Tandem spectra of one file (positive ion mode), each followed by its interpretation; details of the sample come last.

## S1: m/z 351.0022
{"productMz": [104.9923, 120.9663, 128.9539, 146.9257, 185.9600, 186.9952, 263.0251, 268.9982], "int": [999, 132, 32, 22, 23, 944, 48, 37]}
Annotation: Likely salt cluster ion: C8H12O8Na5+. Retention 3.3 min.

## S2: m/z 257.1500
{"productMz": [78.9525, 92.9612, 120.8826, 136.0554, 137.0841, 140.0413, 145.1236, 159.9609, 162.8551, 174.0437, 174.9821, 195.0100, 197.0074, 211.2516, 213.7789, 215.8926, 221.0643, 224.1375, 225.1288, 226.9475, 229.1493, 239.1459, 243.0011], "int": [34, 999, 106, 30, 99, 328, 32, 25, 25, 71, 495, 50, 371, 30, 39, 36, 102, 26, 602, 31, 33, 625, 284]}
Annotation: Tentative composition C12H21N2O4+. Possibly formed in the source. Some main peaks are unassigned, so the spectrum may be mixed. Retention 3.4 min.

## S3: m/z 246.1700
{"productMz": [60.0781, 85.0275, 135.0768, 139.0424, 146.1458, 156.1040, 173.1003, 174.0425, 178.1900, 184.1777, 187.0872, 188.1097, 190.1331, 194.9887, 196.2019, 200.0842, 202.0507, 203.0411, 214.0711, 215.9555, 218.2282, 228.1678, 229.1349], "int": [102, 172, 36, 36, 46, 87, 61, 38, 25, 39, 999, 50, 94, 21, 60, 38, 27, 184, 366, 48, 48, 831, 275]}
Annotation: Tentative composition C12H24NO4+. Some main peaks are unassigned, so the spectrum may be mixed. Retention 4.0 min.

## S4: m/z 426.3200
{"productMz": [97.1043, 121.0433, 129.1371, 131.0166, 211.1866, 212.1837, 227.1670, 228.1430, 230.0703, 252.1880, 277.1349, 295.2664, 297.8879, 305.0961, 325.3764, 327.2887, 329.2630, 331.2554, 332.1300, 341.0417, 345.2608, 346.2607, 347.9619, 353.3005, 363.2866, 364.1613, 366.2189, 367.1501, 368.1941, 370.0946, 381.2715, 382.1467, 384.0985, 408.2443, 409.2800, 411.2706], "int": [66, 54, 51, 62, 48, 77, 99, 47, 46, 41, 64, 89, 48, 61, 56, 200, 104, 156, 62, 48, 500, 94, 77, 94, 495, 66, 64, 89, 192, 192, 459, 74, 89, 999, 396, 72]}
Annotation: Tentative composition C24H44NO5+. Some main peaks are unassigned, so the spectrum may be mixed. Retention 4.4 min.

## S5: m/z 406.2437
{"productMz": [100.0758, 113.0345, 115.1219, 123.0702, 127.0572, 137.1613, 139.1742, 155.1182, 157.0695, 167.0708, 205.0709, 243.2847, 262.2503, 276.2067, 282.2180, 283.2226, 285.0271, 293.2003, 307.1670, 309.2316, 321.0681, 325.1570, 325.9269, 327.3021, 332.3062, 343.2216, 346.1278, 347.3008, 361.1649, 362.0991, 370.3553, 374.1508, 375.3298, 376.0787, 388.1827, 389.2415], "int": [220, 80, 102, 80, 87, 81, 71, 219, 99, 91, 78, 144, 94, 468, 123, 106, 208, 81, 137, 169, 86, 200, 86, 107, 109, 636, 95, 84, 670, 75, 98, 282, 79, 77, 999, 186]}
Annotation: Low-mass fragments fit 155.1182 C8H15N2O+, 113.0345 C4H5N2O2+, 100.0758 C5H10NO+. Retention 6.1 min.

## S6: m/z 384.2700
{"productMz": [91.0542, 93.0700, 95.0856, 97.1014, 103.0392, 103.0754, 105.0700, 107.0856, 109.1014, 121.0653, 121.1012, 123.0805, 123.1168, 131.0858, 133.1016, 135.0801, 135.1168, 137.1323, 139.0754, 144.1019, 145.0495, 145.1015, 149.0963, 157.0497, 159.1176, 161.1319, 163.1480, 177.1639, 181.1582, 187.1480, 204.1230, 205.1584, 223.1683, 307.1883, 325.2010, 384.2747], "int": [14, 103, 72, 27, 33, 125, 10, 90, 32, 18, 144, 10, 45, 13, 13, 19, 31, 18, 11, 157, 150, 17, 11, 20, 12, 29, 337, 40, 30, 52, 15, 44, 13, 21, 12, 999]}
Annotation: Low-mass fragments fit 163.1480 C12H19+, 161.1319 C12H17+, 145.1015 C11H13+, 137.1323 C10H17+, 135.1168 C10H15+, 123.1168 C9H15+, 121.1012 C9H13+, 121.0653 C8H9O+, 109.1014 C8H13+, 107.0856 C8H11+, 103.0754 C5H11O2+, 103.0392 C4H7O3+, 97.1014 C7H13+, 95.0856 C7H11+, 93.0700 C7H9+. Retention 6.2 min.

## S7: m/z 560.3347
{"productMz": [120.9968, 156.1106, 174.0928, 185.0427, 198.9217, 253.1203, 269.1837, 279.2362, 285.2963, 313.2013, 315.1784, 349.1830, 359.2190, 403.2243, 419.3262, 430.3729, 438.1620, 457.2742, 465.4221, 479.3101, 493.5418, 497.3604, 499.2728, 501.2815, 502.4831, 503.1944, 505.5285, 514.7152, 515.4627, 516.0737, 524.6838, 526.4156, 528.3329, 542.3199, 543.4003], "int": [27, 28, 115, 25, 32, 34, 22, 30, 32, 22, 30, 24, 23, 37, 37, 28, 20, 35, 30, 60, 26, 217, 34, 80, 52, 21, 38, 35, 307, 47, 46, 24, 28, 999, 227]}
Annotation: Tentative composition C28H51NO8P+. A better scan would help confirm this. Retention 8.7 min.

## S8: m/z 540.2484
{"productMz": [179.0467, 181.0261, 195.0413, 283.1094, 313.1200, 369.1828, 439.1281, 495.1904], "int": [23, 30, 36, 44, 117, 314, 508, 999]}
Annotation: Losses from the precursor: C2H7N to 495.1904. Tentative formulas, best first: C23H44NO9P2+ 0.39; C28H40NNaO6P+ 0.11. Retention 9.4 min.

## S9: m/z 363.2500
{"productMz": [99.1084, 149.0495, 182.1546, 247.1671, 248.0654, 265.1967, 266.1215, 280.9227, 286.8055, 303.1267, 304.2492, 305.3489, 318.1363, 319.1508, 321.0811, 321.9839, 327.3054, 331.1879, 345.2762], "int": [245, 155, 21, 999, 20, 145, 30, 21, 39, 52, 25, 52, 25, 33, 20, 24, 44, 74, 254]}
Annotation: Tentative composition C20H36NaO4+. Retention 9.5 min.
Peak assignments: 247.1671 = C14H24NaO2+

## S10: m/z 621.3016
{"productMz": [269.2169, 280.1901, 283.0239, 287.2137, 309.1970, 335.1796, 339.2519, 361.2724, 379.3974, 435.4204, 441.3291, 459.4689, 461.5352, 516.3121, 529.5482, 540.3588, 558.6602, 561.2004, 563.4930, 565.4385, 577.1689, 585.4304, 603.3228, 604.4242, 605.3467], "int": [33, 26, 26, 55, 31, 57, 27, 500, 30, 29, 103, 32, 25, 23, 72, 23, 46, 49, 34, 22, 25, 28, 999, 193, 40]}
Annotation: Tentative composition C29H50O12P+. Some main peaks are unassigned, so the spectrum may be mixed. Retention 11.5 min.

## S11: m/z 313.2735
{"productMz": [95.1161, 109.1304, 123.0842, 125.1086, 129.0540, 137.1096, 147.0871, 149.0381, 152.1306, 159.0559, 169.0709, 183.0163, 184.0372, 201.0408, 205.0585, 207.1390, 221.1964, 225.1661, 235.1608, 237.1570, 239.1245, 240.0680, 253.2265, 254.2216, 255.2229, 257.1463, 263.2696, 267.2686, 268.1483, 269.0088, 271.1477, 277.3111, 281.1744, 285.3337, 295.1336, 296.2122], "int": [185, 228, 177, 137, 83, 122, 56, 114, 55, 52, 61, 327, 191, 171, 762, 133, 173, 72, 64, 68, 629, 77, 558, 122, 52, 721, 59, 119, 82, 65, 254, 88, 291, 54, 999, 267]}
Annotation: Tentative composition C19H37O3+. Some main peaks are unassigned, so the spectrum may be mixed. Retention 13.8 min.

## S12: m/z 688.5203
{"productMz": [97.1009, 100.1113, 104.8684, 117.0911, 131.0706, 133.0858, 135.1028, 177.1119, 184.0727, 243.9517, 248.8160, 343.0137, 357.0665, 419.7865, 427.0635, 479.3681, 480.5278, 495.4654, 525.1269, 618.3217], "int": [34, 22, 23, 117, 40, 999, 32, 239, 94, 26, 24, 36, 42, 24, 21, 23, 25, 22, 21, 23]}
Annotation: [M+NH4]+ of C34H70O12; a weak lead is CCCCCCCCCCCCOCCOCCOCCOCCOCCOCCOCCOCCOCCOCCOCCO or something close to it. Likely class: Organooxygen compounds. Retention 16.4 min.
Ranked candidates for C34H70O12 [M+NH4]+: CCCCCCCCCCCCOCCOCCOCCOCCOCCOCCOCCOCCOCCOCCOCCO, p=0.66 | not listed, p=0.34
Peak assignments: 177.1119 = C8H17O4+ | 133.0858 = C6H13O3+ | 131.0706 = C6H11O3+ | 117.0911 = C6H13O2+

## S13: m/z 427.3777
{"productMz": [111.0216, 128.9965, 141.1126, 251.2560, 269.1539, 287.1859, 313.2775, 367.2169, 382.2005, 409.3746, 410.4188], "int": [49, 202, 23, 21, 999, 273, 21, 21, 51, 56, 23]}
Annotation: The ion is C26H51O4+. A better scan would help confirm this. Some main peaks are unassigned, so the spectrum may be mixed. Retention 17.0 min.

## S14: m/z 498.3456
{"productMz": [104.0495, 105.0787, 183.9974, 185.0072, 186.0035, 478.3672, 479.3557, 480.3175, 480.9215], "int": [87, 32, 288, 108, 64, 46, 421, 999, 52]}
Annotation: Tentative composition C24H51NO7P+. What was isolated is the M+2 isotope of that ion. Retention 17.6 min.

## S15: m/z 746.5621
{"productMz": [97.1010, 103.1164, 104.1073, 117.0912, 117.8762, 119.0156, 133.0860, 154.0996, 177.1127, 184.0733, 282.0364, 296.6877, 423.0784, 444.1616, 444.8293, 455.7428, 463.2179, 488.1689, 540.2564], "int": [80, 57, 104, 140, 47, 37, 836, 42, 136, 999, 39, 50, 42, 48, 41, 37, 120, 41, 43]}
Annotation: Low-mass fragments fit 133.0860 C6H13O3+, 117.0912 C6H13O2+, 104.1073 C5H14NO+, 97.1010 C7H13+. Retention 18.5 min.

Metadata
Source: Mus musculus
MS platform: LTQ Orbitrap Velos
Run details: material: lung; time: 7 days; method: lipidomics LC-MS/MS positive mode, LTQ Orbitrap Velos
Title: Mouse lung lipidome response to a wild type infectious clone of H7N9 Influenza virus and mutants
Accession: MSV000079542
